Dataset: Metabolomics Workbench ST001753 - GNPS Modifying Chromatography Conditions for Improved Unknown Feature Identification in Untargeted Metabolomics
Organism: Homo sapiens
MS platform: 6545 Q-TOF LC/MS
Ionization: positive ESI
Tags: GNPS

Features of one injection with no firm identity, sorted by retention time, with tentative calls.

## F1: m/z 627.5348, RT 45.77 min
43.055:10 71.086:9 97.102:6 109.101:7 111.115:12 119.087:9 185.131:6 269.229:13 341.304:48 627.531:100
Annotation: Tentative composition C41H71O4+.

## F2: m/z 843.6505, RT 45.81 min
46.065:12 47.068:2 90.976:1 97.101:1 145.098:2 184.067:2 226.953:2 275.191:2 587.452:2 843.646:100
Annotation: By mass alone: 97.101 C7H13+, 46.065 C2H8N+.

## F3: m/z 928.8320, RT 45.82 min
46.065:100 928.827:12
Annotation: Tentative composition C59H110NO6+. Class: Glycerolipids. (p = 0.82)

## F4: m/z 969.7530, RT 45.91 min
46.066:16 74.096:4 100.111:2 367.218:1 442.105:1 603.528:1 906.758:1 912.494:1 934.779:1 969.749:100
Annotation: By mass alone: 74.096 C4H12N+, 46.066 C2H8N+.

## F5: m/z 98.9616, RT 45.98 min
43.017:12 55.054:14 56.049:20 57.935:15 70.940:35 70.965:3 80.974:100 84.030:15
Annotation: Reads as inorganic or metal-containing ion. (p = 0.80)

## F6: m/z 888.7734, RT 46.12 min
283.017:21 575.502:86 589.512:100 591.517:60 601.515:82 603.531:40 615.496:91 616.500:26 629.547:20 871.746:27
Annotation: Neutral losses: NH3 to 871.746.

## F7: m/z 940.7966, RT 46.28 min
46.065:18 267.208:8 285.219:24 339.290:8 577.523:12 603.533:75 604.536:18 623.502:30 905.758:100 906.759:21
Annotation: Neutral losses: H2O + NH3 to 905.758. By mass alone: 46.065 C2H8N+.

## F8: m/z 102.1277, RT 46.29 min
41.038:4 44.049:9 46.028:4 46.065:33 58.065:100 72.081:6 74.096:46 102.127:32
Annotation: Neutral losses: C2H4 to 74.096, C4H8 to 46.065. [M+H]+ of C6H15N, probably Triethylamine, CCN(CC)CC. Class: Organonitrogen compounds. (p = 0.80).
Candidates for C6H15N [M+H]+, with the chance of each: 0.80 Triethylamine, CCN(CC)CC; 0.20 not listed
